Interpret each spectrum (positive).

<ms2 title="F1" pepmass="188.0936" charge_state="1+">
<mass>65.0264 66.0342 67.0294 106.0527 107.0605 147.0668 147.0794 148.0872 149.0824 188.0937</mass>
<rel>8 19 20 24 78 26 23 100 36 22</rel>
<assignment>"" "C4H4N+ (C5H6N4 lost)" "C3H3N2+ (C6H7N3 lost)" "C6H6N2+•" "C6H7N2+ (C3H3N3 lost)" "C7H7N4+ (C2H3N lost)" "C8H9N3+•" "C8H10N3+ (CN2 lost)" "C7H9N4+ (C2HN lost)" "C9H10N5+ (precursor)"</assignment>
</ms2>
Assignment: Tentative composition C9H10N5+. Possibly formed in the source. Confidence 0.54. Observed at 468 s.

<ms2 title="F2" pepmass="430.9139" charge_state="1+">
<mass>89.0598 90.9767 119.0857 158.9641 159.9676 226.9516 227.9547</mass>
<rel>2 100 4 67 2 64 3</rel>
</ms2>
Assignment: Probably not a sample metabolite as such: salt cluster ion, C6H6O12Na7+. Confidence 0.84. Observed at 468 s.

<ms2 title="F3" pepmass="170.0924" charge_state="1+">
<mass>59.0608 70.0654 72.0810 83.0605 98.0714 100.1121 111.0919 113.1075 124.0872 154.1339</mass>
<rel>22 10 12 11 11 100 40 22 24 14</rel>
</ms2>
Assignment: Ion C7H12N3O2+, likely [M+H]+ of C7H11N3O2; structure open. Much of the strong signal is not assigned to this ion. Observed at 471 s.

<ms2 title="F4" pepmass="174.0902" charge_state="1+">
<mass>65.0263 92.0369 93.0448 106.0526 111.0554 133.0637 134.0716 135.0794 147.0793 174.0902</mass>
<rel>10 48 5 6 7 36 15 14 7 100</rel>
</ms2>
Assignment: Losses from the precursor: HCN to 147.0793. No formula scored well. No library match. Observed at 471 s.

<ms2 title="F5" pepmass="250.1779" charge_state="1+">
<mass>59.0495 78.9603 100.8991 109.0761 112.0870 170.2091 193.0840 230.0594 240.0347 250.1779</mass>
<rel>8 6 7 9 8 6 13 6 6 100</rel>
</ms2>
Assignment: Ion formula C13H25NNaO2+; adduct and structure open. Another ion of the same compound would help confirm this. Observed at 471 s.

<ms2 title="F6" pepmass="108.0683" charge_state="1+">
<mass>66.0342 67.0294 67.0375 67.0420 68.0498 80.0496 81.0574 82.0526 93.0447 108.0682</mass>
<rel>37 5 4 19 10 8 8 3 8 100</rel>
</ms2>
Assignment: Losses from the precursor: HCN to 81.0574. Small ions: 93.0447 C5H5N2+, 80.0496 C5H6N+, 68.0498 C4H6N+, 67.0294 C3H3N2+, 66.0342 C4H4N+. No formula scored well. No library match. Observed at 472 s.

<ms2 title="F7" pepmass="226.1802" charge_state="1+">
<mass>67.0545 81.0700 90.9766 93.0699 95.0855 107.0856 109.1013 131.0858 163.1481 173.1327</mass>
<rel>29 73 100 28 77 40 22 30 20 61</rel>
<assignment>"C5H7+ (C8H17NO2 lost)" "C6H9+ (C7H15NO2 lost)" "" "C7H9+ (C6H15NO2 lost)" "C7H11+ (C6H13NO2 lost)" "C8H11+ (C5H13NO2 lost)" "C8H13+ (C5H11NO2 lost)" "C10H11+ (C3H13NO2 lost)" "C12H19+ (CH5NO2 lost)" "C13H17+ (2 H2O + NH3 lost)"</assignment>
</ms2>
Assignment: Ion formula C13H24NO2+; adduct and structure open. Confidence 1.00. Observed at 472 s.

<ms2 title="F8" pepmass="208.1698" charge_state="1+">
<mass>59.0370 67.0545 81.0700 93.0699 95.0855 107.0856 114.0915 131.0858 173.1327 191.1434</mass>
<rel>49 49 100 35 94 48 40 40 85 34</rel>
<assignment>"" "C5H7+ (C8H15NO lost)" "C6H9+ (C7H13NO lost)" "C7H9+ (C6H13NO lost)" "C7H11+ (C6H11NO lost)" "C8H11+ (C5H11NO lost)" "C6H12NO+ (C7H10 lost)" "C10H11+ (C3H11NO lost)" "C13H17+ (H2O + NH3 lost)" "C13H19O+ (NH3 lost)"</assignment>
</ms2>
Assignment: A weak lead: FA 13:3 amide, C13H21NO, [M+H]+. Confidence 0.55. Observed at 472 s.

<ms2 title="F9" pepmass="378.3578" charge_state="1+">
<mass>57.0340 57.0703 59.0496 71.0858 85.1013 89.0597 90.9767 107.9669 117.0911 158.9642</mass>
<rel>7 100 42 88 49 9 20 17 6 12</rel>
<assignment>"C3H5O+" "C4H9+" "C3H7O+" "C5H11+" "C6H13+" "" "" "" "C6H13O2+" ""</assignment>
</ms2>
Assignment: [M+NH4]+ of C21H44O4; a weak lead is 1-[1-(1-dodecoxypropan-2-yloxy)propan-2-yloxy]propan-2-ol, CCCCCCCCCCCCOCC(C)OCC(C)OCC(C)O or something close to it. Likely class: Organooxygen compounds. Confidence 0.67. Observed at 474 s.
Possible structures for C21H44O4 [M+NH4]+ (probability): 67% 1-[1-(1-dodecoxypropan-2-yloxy)propan-2-yloxy]propan-2-ol, CCCCCCCCCCCCOCC(C)OCC(C)OCC(C)O; 8% 2-[2-(2-dodecoxypropoxy)propoxy]propan-1-ol, CCCCCCCCCCCCOC(C)COC(C)COC(C)CO; 25% other

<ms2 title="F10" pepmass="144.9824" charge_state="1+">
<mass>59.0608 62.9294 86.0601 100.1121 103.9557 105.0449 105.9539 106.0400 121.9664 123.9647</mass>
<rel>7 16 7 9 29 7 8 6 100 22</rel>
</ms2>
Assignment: Reads as inorganic or metal-containing ion. Confidence 0.80. Observed at 476 s.

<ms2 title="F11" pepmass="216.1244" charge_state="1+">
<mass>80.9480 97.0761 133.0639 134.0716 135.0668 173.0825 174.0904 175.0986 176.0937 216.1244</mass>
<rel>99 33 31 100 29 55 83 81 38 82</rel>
<assignment>"" "C5H9N2+ (C6H5N3 lost)" "C7H7N3+•" "C7H8N3+ (C4H6N2 lost)" "C6H7N4+ (C5H7N lost)" "C9H9N4+ (C2H5N lost)" "C9H10N4+•" "C9H11N4+ (C2H3N lost)" "C8H10N5+ (C3H4 lost)" "C11H14N5+ (precursor)"</assignment>
</ms2>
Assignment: Ion formula C11H14N5+; adduct and structure open. A better scan would help confirm this. Confidence 0.94. Observed at 481 s.

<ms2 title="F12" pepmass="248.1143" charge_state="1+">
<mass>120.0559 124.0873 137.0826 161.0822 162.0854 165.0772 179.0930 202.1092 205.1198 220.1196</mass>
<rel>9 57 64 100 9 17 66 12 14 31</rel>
<assignment>"C6H6N3+ (C5H8N2O2 lost)" "C6H10N3+ (C5H4N2O2 lost)" "C6H9N4+ (C5H5NO2 lost)" "C8H9N4+ (C3H5NO2 lost)" "" "C7H9N4O+ (C4H5NO lost)" "C8H11N4O+ (C3H3NO lost)" "C10H12N5+ (CH2O2 lost)" "" "C10H14N5O+ (CO lost)"</assignment>
</ms2>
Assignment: Tentative composition C11H14N5O2+. Confidence 0.61. Observed at 485 s.

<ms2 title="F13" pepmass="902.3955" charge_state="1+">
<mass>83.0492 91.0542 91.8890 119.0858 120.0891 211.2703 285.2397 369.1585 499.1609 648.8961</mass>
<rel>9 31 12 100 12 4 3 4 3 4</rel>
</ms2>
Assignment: Small ions: 119.0858 C9H11+, 91.0542 C7H7+. Commonly read as 91.0542 (benzyl or tropylium), though other structures fit. No formula scored well. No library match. Observed at 485 s.

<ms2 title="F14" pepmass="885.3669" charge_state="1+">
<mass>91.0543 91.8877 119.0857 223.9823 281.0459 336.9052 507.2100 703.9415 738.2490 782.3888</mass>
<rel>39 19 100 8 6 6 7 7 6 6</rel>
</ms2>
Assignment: Small ions: 119.0857 C9H11+, 91.0543 C7H7+. Commonly read as 91.0543 (benzyl or tropylium), though other structures fit. No formula scored well. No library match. Observed at 486 s.

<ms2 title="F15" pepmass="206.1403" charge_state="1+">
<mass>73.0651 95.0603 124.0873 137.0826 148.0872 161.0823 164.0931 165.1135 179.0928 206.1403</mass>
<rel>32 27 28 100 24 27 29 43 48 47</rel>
<assignment>"" "C5H7N2+ (C5H9N3 lost)" "C6H10N3+ (C4H6N2 lost)" "C6H9N4+ (C4H7N lost)" "C8H10N3+ (C2H6N2 lost)" "C8H9N4+ (C2H7N lost)" "C7H10N5+ (C3H6 lost)" "C8H13N4+ (C2H3N lost)" "" "C10H16N5+ (precursor)"</assignment>
</ms2>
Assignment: Tentative composition C10H16N5+. Confidence 0.68. Observed at 490 s.

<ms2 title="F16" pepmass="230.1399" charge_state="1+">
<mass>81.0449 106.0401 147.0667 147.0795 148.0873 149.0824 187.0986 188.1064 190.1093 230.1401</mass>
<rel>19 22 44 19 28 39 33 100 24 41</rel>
<assignment>"C4H5N2+ (C8H11N3 lost)" "C5H4N3+ (C7H12N2 lost)" "C7H7N4+ (C5H9N lost)" "C8H9N3+•" "C8H10N3+ (C4H6N2 lost)" "C7H9N4+ (C5H7N lost)" "C10H11N4+ (C2H5N lost)" "C10H12N4+•" "C9H12N5+ (C3H4 lost)" "C12H16N5+ (precursor)"</assignment>
</ms2>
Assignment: Tentative composition C12H16N5+. Another ion of the same compound would help confirm this. Confidence 0.84. Observed at 493 s.

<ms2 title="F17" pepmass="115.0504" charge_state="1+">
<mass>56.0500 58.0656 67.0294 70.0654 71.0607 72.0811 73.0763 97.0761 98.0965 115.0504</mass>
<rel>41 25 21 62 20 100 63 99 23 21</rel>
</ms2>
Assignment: Tentative composition C4H7N2O2+. This spectrum alone may not be enough to confirm it. Much of the strong signal is not assigned to this ion. Observed at 494 s.

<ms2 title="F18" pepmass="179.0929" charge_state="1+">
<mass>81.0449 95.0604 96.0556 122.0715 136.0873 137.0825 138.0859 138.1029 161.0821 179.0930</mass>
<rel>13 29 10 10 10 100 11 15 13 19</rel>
<assignment>"C4H5N2+ (C4H6N2O lost)" "C5H7N2+ (C3H4N2O lost)" "C4H6N3+ (C4H5NO lost)" "C6H8N3+ (C2H3NO lost)" "C7H10N3+ (HNCO lost)" "C6H9N4+ (C2H2O lost)" "" "" "C8H9N4+ (H2O lost)" "C8H11N4O+ (precursor)"</assignment>
</ms2>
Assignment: Ion C8H11N4O+, likely [M+H]+ of C8H10N4O; structure open. Confidence 0.83. Observed at 497 s.

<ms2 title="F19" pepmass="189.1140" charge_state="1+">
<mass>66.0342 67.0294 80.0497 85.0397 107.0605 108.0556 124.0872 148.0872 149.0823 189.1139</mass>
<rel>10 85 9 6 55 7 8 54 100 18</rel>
<assignment>"C4H4N+ (C6H9N3 lost)" "C3H3N2+ (C7H10N2 lost)" "C5H6N+ (C5H7N3 lost)" "" "C6H7N2+ (C4H6N2 lost)" "C5H6N3+ (C5H7N lost)" "C6H10N3+ (C4H3N lost)" "C8H10N3+ (C2H3N lost)" "C7H9N4+ (C3H4 lost)" "C10H13N4+ (precursor)"</assignment>
</ms2>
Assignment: Tentative composition C10H13N4+. Confidence 0.69. Observed at 500 s.

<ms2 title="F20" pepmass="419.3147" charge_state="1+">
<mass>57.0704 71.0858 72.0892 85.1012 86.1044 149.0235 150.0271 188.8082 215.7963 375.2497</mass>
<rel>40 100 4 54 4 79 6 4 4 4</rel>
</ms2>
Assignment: Ranked ion formulas (unconfirmed): C26H43O4+, score 0.56. If right, neutral C26H42O4, [M+H]+. If C26H43O4+: fragments: 149.0235 C8H5O3+, 85.1012 C6H13+, 71.0858 C5H11+, 57.0704 C4H9+. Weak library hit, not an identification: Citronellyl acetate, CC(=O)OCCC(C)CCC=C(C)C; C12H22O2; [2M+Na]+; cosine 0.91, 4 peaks. Observed at 502 s.

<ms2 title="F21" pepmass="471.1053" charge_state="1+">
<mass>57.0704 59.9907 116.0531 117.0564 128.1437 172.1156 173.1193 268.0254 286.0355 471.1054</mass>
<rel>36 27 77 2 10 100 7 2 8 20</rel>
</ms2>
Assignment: Probably not a sample metabolite as such: aluminium adduct ion, AlC17H25O12Na+. Confidence 0.61. Observed at 502 s.

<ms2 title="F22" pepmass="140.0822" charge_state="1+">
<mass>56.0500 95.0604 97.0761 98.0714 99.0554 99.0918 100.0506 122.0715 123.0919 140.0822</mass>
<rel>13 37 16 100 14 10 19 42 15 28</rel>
<assignment>"C3H6N+ (C3H4N2O lost)" "C5H7N2+ (CH3NO lost)" "C5H9N2+ (HNCO lost)" "C4H8N3+ (C2H2O lost)" "C4H7N2O+ (C2H3N lost)" "" "C3H6N3O+ (C3H4 lost)" "C6H8N3+ (H2O lost)" "" "C6H10N3O+ (precursor)"</assignment>
</ms2>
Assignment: Ion C6H10N3O+, likely [M+H]+ of C6H9N3O; structure open. Confidence 0.84. Observed at 503 s.

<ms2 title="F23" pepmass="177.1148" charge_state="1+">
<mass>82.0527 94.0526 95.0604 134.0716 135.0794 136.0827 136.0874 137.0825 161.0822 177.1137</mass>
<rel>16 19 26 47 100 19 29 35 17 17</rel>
<assignment>"" "C5H6N2+•" "C5H7N2+ (C4H6N2 lost)" "C7H8N3+ (C2H5N lost)" "C7H9N3+•" "" "C7H10N3+ (C2H3N lost)" "C6H9N4+ (C3H4 lost)" "C8H9N4+ (CH4 lost)" "C9H13N4+ (precursor)"</assignment>
</ms2>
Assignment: Ion C9H13N4+, likely [M+H]+ of C9H12N4; structure open. A better scan would help confirm this. Confidence 0.76. Observed at 503 s.

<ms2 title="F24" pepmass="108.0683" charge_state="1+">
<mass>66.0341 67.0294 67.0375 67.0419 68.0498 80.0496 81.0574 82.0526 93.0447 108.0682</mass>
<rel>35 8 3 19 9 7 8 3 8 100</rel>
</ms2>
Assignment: Losses from the precursor: HCN to 81.0574. Small ions: 93.0447 C5H5N2+, 80.0496 C5H6N+, 68.0498 C4H6N+, 67.0294 C3H3N2+, 66.0341 C4H4N+. No formula scored well. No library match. Observed at 505 s.

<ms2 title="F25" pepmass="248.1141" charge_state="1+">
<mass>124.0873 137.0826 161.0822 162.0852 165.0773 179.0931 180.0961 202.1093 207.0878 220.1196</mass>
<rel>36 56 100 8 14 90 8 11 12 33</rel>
<assignment>"C6H10N3+ (C5H4N2O2 lost)" "C6H9N4+ (C5H5NO2 lost)" "C8H9N4+ (C3H5NO2 lost)" "" "C7H9N4O+ (C4H5NO lost)" "C8H11N4O+ (C3H3NO lost)" "" "C10H12N5+ (CH2O2 lost)" "C9H11N4O2+ (C2H3N lost)" "C10H14N5O+ (CO lost)"</assignment>
</ms2>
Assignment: Tentative composition C11H14N5O2+. Confidence 0.61. Observed at 507 s.

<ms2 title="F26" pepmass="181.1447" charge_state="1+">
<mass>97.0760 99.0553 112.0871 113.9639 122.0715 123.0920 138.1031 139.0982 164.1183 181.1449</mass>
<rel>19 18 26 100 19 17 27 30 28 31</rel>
<assignment>"C5H9N2+ (C4H8N2 lost)" "" "C5H10N3+ (C4H7N lost)" "" "C6H8N3+ (C3H9N lost)" "C7H11N2+ (C2H6N2 lost)" "C7H12N3+ (C2H5N lost)" "C6H11N4+ (C3H6 lost)" "C9H14N3+ (NH3 lost)" "C9H17N4+ (precursor)"</assignment>
</ms2>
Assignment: Ion formula C9H17N4+; adduct and structure open. Another ion of the same compound would help confirm this. Confidence 0.94. Observed at 510 s.

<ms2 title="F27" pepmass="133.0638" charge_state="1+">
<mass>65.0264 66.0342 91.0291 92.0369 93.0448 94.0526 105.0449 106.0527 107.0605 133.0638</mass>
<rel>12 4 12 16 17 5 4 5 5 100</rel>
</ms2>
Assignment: Losses from the precursor: HCN to 106.0527. Small ions: 105.0449 C6H5N2+, 93.0448 C5H5N2+, 91.0291 C5H3N2+, 66.0342 C4H4N+. No formula scored well. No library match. Observed at 512 s.

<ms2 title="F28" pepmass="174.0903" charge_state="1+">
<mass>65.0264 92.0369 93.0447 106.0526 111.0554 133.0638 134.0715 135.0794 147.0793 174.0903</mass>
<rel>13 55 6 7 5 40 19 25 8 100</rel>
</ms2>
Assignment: Losses from the precursor: HCN to 147.0793. No formula scored well. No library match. Observed at 513 s.

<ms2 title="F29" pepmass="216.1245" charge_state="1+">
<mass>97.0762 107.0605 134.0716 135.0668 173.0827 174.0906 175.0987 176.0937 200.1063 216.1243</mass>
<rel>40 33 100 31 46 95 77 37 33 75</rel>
<assignment>"C5H9N2+ (C6H5N3 lost)" "C6H7N2+ (C5H7N3 lost)" "C7H8N3+ (C4H6N2 lost)" "C6H7N4+ (C5H7N lost)" "C9H9N4+ (C2H5N lost)" "C9H10N4+•" "C9H11N4+ (C2H3N lost)" "C8H10N5+ (C3H4 lost)" "C11H12N4+•" "C11H14N5+ (precursor)"</assignment>
</ms2>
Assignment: Ion formula C11H14N5+; adduct and structure open. A better scan would help confirm this. Confidence 0.94. Observed at 513 s.

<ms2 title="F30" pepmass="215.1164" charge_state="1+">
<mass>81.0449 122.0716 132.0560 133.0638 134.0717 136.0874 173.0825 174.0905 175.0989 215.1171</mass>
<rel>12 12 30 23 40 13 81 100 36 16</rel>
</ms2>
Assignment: Small ions: 81.0449 C4H5N2+. No formula scored well. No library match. Observed at 515 s.

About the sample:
Instrument: Q Exactive
Study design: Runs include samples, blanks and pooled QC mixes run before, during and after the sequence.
Study: Laboratory UC Berkeley Metabolomics
Keywords: metabolomics, LC/MS
